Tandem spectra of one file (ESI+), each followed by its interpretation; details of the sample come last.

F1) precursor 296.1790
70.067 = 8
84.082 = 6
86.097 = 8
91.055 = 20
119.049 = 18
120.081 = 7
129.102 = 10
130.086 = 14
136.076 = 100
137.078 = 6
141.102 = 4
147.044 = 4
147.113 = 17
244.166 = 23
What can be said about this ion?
Small ions: 136.076 C8H10NO+, 91.055 C7H7+. Elutes at 68 s.

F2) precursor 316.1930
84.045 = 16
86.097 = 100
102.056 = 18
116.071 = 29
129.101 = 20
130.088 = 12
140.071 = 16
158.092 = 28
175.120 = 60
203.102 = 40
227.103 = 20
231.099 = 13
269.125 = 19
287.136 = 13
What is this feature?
Small ions: 140.071 C7H10NO2+, 116.071 C5H10NO2+, 86.097 C5H12N+. Elutes at 70 s.

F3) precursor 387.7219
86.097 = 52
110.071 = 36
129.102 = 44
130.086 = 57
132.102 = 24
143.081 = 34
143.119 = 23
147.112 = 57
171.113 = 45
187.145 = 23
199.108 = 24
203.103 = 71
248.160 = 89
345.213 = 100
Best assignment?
Small ions: 147.112 C6H15N2O2+, 143.081 C6H11N2O2+, 132.102 C6H14NO2+, 130.086 C6H12NO2+. Elutes at 69 s.

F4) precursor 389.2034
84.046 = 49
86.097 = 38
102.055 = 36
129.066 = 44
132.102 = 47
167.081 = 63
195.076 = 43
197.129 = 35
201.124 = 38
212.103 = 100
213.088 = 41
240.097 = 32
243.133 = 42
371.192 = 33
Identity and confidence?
Tentatively Glu-Gln-Leu, CC(C)CC(NC(=O)C(CCC(N)=O)NC(=O)C(N)CCC(=O)O)C(=O)O or a related isomer (C16H28N4O7, [M+H]+). Elutes at 59 s.
Candidates for C16H28N4O7 [M+H]+, with the chance of each: 0.19 Glu-Gln-Leu, CC(C)CC(NC(=O)C(CCC(N)=O)NC(=O)C(N)CCC(=O)O)C(=O)O | 0.06 Gln-Glu-Ile, CCC(C)C(NC(=O)C(CCC(=O)O)NC(=O)C(N)CCC(N)=O)C(=O)O | 0.05 Gln-Glu-Leu, CC(C)CC(NC(=O)C(CCC(=O)O)NC(=O)C(N)CCC(N)=O)C(=O)O | 0.04 Glu-Gln-Ile, CCC(C)C(NC(=O)C(CCC(N)=O)NC(=O)C(N)CCC(=O)O)C(=O)O | 0.66 other
Annotated peaks: 102.055: C4H8NO2+ | 129.066: C5H9N2O2+ | 132.102: C6H14NO2+ | 167.081: C8H11N2O2+ | 195.076: C9H11N2O3+ | 197.129: C10H17N2O2+ | 201.124: C9H17N2O3+ | 212.103: C9H14N3O3+ | 213.088: C9H13N2O4+ | 240.097: C10H14N3O4+ | 243.133: C11H19N2O4+ | 371.192: C16H27N4O6+ loss of H2O

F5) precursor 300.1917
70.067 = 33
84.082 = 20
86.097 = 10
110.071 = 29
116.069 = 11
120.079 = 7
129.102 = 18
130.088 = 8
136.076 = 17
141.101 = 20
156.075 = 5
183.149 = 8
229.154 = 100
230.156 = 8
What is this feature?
C14H26N3O4+; most likely C14H25N3O4 as [M+H]+. No structure assigned. A better scan would help confirm this. Elutes at 71 s.
Annotated peaks: 110.071: C5H8N3+ | 136.076: C8H10NO+ | 183.149: C10H19N2O+ | 229.154: C11H21N2O3+ loss of C3H5NO

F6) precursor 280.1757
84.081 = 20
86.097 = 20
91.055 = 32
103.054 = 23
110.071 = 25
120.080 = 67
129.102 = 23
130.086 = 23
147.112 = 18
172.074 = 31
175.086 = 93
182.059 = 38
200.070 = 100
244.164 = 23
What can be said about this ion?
Small ions: 147.112 C6H15N2O2+, 110.071 C5H8N3+, 86.097 C5H12N+, 84.081 C5H10N+. Candidate ion formulas, none certain: C13H22N5O2+, score 0.08. Elutes at 48 s.

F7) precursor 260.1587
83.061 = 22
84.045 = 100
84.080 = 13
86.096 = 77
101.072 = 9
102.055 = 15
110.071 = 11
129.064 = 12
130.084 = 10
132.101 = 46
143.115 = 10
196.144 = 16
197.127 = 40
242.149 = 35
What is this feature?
Tentatively Gln-Leu, CC(C)CC(NC(=O)C(N)CCC(N)=O)C(=O)O or a related isomer (C11H21N3O4, [M+H]+). Likely class: Carboxylic acids and derivatives. Elutes at 36 s.
Candidates for C11H21N3O4 [M+H]+, with the chance of each: 0.53 Gln-Leu, CC(C)CC(NC(=O)C(N)CCC(N)=O)C(=O)O | 0.05 Gln-Ile, CCC(C)C(NC(=O)C(N)CCC(N)=O)C(=O)O | 0.42 other
Annotated peaks: 83.061: C4H7N2+ | 84.045: C4H6NO+ | 84.080: C5H10N+ | 86.096: C5H12N+ | 101.072: C4H9N2O+ | 102.055: C4H8NO2+ | 110.071: C5H8N3+ | 132.101: C6H14NO2+ | 196.144: C10H18N3O+ loss of CH2O2 + H2O | 242.149: C11H20N3O3+ loss of H2O

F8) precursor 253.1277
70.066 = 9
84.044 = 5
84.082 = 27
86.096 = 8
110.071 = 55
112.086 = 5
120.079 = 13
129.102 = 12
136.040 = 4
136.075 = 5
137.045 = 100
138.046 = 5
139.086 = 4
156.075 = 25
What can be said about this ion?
Tentatively Pro-His, O=C(O)C(Cc1cnc[nH]1)NC(=O)C1CCCN1 or a related isomer (C11H16N4O3, [M+H]+). A better scan would help confirm this. Elutes at 35 s.
Candidates for C11H16N4O3 [M+H]+, with the chance of each: 0.55 Pro-His, O=C(O)C(Cc1cnc[nH]1)NC(=O)C1CCCN1 | 0.05 Histidylproline, NC(Cc1c[nH]cn1)C(=O)N1CCCC1C(=O)O | 0.40 other
Annotated peaks: 70.066: C4H8N+ | 84.044: C4H6NO+ | 84.082: C5H10N+ | 86.096: C5H12N+ | 110.071: C5H8N3+ | 136.075: C8H10NO+ | 137.045: C5H5N4O+ | 139.086: C7H11N2O+

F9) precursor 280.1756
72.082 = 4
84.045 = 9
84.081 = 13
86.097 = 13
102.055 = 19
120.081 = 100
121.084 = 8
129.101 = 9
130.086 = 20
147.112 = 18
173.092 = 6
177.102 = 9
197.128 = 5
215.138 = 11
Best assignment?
Small ions: 147.112 C6H15N2O2+, 130.086 C6H12NO2+, 102.055 C4H8NO2+, 86.097 C5H12N+, 84.081 C5H10N+. Candidate ion formulas, none certain: C12H26NO6+, score 0.27; C13H22N5O2+, score 0.14. Elutes at 52 s.

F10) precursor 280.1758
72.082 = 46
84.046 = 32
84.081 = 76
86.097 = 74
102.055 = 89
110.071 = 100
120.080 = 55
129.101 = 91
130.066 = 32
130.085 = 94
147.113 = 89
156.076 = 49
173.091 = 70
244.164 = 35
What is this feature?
Small ions: 147.113 C6H15N2O2+, 110.071 C5H8N3+, 102.055 C4H8NO2+, 86.097 C5H12N+, 84.081 C5H10N+. Candidate ion formulas, none certain: C13H22N5O2+, score 0.20. Elutes at 46 s.

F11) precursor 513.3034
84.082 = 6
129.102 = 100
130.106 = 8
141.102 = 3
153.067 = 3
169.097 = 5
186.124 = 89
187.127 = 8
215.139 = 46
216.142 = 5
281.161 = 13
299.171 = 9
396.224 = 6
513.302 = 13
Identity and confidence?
C23H41N6O7+; most likely C23H40N6O7 as [M+H]+. No structure assigned. Elutes at 62 s.
Candidates for C23H40N6O7 [M+H]+, with the chance of each: 0.13 CC(=O)NC(C)C(=O)NCC(=O)NC(CCCCN)C(=O)N1CCCC1C(=O)NC(C(=O)O)C(C)C (in silico) | 0.87 other
Annotated peaks: 169.097: C8H13N2O2+ | 186.124: C8H16N3O2+ | 215.139: C10H19N2O3+ | 299.171: C13H23N4O4+ | 396.224: C18H30N5O5+ | 513.302: precursor

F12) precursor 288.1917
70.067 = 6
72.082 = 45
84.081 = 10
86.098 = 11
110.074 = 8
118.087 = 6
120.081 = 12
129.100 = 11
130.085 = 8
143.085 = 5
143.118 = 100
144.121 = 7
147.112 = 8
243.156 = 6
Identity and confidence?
Ion formula probably C13H26N3O4+. Elutes at 59 s.
Annotated peaks: 84.081: C5H10N+ | 118.087: C5H12NO2+ | 143.085: C11H11+ | 143.118: C7H15N2O+ | 147.112: C6H15N2O2+

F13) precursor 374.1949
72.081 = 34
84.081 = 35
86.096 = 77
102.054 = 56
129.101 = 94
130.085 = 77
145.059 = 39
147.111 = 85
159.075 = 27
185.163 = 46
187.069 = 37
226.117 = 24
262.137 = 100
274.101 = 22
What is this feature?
Small ions: 86.096 C5H12N+, 84.081 C5H10N+, 72.081 C4H10N+. Elutes at 28 s.

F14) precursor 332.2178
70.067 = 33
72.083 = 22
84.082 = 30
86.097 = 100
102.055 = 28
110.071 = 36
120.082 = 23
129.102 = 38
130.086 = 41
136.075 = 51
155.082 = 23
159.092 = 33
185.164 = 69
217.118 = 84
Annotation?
Ion formula probably C15H30N3O5+. Elutes at 59 s.
Candidates for C15H29N3O5 [M+H]+, with the chance of each: 0.06 Leu-Val-Thr, CC(C)CC(N)C(=O)NC(C(=O)NC(C(=O)O)C(C)O)C(C)C | 0.06 Val-Ile-Thr, CCC(C)C(NC(=O)C(N)C(C)C)C(=O)NC(C(=O)O)C(C)O | 0.05 Ile-Ser-Ile, CCC(C)C(N)C(=O)NC(CO)C(=O)NC(C(=O)O)C(C)CC | 0.04 Ile-Val-Thr, CCC(C)C(N)C(=O)NC(C(=O)NC(C(=O)O)C(C)O)C(C)C | 0.03 CC(C)CC(N)C(=O)NC(C(=O)NC(CCO)C(=O)O)C(C)C (in silico) | 0.76 other
Annotated peaks: 86.097: C5H12N+ | 102.055: C4H8NO2+ | 110.071: C5H8N3+ | 130.086: C6H12NO2+ | 136.075: C8H10NO+ | 155.082: C7H11N2O2+ | 159.092: C10H11N2+ | 185.164: C10H21N2O+ | 217.118: C9H17N2O4+

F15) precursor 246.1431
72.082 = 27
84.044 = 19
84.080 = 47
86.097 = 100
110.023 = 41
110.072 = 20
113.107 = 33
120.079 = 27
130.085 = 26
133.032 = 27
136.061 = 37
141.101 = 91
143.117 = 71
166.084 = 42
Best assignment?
C10H20N3O4+; most likely C10H19N3O4 as [M+H]+. No structure assigned. A better scan would help confirm this. Elutes at 32 s.
Candidates for C10H19N3O4 [M+H]+, with the chance of each: 0.45 Asn-Leu, CC(C)CC(NC(=O)C(N)CC(N)=O)C(=O)O | 0.55 other
Annotated peaks: 84.044: C4H6NO+ | 84.080: C5H10N+ | 86.097: C5H12N+ | 110.023: C5H4NO2+ | 110.072: C5H8N3+ | 113.107: C6H13N2+ | 136.061: C4H10NO4+ | 143.117: C7H15N2O+

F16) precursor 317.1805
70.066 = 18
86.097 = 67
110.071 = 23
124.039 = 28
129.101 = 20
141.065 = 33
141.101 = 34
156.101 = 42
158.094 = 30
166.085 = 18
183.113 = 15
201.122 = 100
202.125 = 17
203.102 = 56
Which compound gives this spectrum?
C13H25N4O5+; most likely C13H24N4O5 as [M+H]+. No structure assigned. Elutes at 43 s.
Candidates for C13H24N4O5 [M+H]+, with the chance of each: 0.06 Asn-Ala-Ile, CCC(C)C(NC(=O)C(C)NC(=O)C(N)CC(N)=O)C(=O)O | 0.04 Asn-Ala-Leu, CC(C)CC(NC(=O)C(C)NC(=O)C(N)CC(N)=O)C(=O)O | 0.90 other
Annotated peaks: 86.097: C5H12N+ | 110.071: C5H8N3+ | 124.039: C6H6NO2+ | 141.065: C6H9N2O2+ | 141.101: C7H13N2O+ | 166.085: C7H10N4O+• | 183.113: C9H15N2O2+ | 201.122: C9H17N2O3+ | 203.102: C8H15N2O4+

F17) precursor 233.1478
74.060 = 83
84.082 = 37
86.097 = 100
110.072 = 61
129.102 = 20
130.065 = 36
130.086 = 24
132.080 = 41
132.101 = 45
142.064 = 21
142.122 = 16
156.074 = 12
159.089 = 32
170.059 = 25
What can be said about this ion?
C10H21N2O4+; most likely C10H20N2O4 as [M+H]+. No structure assigned. Likely class: Carboxylic acids and derivatives. A better scan would help confirm this. Elutes at 33 s.
Annotated peaks: 74.060: C3H8NO+ | 86.097: C5H12N+ | 130.065: C9H8N+ | 130.086: C6H12NO2+ | 132.101: C6H14NO2+ | 142.122: C8H16NO+ loss of C2H5NO3

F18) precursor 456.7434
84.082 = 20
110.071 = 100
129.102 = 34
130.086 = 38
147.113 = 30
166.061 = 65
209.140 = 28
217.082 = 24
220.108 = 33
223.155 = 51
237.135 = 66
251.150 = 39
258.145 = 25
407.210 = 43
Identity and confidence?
Small ions: 147.113 C6H15N2O2+. Elutes at 65 s.

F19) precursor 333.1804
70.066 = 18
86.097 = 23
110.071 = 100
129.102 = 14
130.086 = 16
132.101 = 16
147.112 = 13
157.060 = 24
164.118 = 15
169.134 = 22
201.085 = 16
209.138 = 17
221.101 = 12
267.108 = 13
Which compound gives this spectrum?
Small ions: 169.134 C9H17N2O+, 164.118 C9H14N3+, 157.060 C6H9N2O3+, 147.112 C6H15N2O2+, 110.071 C5H8N3+, 86.097 C5H12N+. Elutes at 43 s.

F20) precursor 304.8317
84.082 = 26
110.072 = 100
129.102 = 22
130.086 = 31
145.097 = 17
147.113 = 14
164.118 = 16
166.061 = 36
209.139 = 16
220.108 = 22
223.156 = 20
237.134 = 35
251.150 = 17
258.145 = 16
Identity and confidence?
No confident match or formula. Elutes at 65 s.

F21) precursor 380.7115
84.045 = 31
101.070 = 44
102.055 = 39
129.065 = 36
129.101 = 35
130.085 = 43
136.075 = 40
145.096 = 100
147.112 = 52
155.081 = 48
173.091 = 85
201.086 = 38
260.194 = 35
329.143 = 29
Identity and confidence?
Small ions: 147.112 C6H15N2O2+, 129.065 C5H9N2O2+, 102.055 C4H8NO2+, 101.070 C4H9N2O+, 84.045 C4H6NO+. Elutes at 36 s.

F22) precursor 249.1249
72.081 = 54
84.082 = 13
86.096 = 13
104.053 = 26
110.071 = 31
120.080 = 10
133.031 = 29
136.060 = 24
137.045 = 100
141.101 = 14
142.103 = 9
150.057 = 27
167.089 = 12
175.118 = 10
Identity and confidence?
Ion formula probably C10H21N2O3S+. A better scan would help confirm this. Some main peaks are unassigned, so the spectrum may be mixed. Elutes at 33 s.

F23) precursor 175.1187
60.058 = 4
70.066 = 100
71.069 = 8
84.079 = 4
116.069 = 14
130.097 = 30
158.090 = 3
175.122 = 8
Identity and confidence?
[M+H]+ of C6H14N4O2, probably Arginine, NC(N)=NCCCC(N)C(=O)O. Elutes at 14 s.

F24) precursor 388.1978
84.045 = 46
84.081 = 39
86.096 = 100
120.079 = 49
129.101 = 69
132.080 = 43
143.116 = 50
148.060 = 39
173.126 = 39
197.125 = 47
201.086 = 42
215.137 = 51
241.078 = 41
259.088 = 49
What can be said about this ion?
Small ions: 132.080 C9H10N+, 86.096 C5H12N+, 84.081 C5H10N+, 84.045 C4H6NO+. Elutes at 29 s.

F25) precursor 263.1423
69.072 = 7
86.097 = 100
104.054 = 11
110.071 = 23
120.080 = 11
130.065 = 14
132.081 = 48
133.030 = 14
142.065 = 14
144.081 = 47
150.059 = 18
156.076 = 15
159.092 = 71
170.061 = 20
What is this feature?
C11H23N2O3S+; most likely C11H22N2O3S as [M+H]+. No structure assigned. Likely class: Carboxylic acids and derivatives. A better scan would help confirm this. Elutes at 64 s.
Annotated peaks: 86.097: C5H12N+ | 104.054: C4H10NS+ | 130.065: C9H8N+ | 132.081: C9H10N+ | 142.065: C10H8N+ | 144.081: C10H10N+ | 150.059: C5H12NO2S+ | 159.092: C10H11N2+

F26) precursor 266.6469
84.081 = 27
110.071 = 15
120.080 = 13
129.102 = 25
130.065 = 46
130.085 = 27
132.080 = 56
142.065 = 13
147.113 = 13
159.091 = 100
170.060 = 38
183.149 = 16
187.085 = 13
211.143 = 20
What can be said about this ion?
Not annotated. Elutes at 49 s.

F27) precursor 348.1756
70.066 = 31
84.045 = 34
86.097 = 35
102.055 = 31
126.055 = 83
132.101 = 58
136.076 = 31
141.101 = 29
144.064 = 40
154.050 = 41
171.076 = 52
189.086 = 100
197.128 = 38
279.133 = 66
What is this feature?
Tentatively Ser-Glu-Ile, CCC(C)C(NC(=O)C(CCC(=O)O)NC(=O)C(N)CO)C(=O)O or a related isomer (C14H25N3O7, [M+H]+). Elutes at 50 s.
Candidates for C14H25N3O7 [M+H]+, with the chance of each: 0.12 Ser-Glu-Leu, CC(C)CC(NC(=O)C(CCC(=O)O)NC(=O)C(N)CO)C(=O)O | 0.10 Ser-Glu-Ile, CCC(C)C(NC(=O)C(CCC(=O)O)NC(=O)C(N)CO)C(=O)O | 0.78 other
Annotated peaks: 84.045: C4H6NO+ | 86.097: C5H12N+ | 102.055: C4H8NO2+ | 126.055: C6H8NO2+ | 132.101: C6H14NO2+ | 136.076: C8H10NO+ | 144.064: C6H10NO3+ | 154.050: C7H8NO3+ | 171.076: C7H11N2O3+ | 189.086: C7H13N2O4+ | 197.128: C10H17N2O2+

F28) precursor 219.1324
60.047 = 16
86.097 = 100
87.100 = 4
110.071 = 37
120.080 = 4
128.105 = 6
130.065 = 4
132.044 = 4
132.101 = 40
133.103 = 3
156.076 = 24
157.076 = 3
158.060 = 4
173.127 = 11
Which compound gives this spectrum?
Ion formula probably C9H19N2O4+. Likely class: Carboxylic acids and derivatives. Elutes at 33 s.
Annotated peaks: 86.097: C5H12N+ | 132.101: C6H14NO2+ loss of C3H5NO2 | 173.127: C8H17N2O2+ loss of CH2O2

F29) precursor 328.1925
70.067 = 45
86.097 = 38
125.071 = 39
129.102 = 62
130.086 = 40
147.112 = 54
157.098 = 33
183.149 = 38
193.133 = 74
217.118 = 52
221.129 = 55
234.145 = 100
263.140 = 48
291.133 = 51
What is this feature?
Ion formula probably C17H30NO3S+. The call may need more than this one scan. Some main peaks are unassigned, so the spectrum may be mixed. Elutes at 59 s.

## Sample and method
Species: Mus musculus
Mass spectrometer: impact
Preparation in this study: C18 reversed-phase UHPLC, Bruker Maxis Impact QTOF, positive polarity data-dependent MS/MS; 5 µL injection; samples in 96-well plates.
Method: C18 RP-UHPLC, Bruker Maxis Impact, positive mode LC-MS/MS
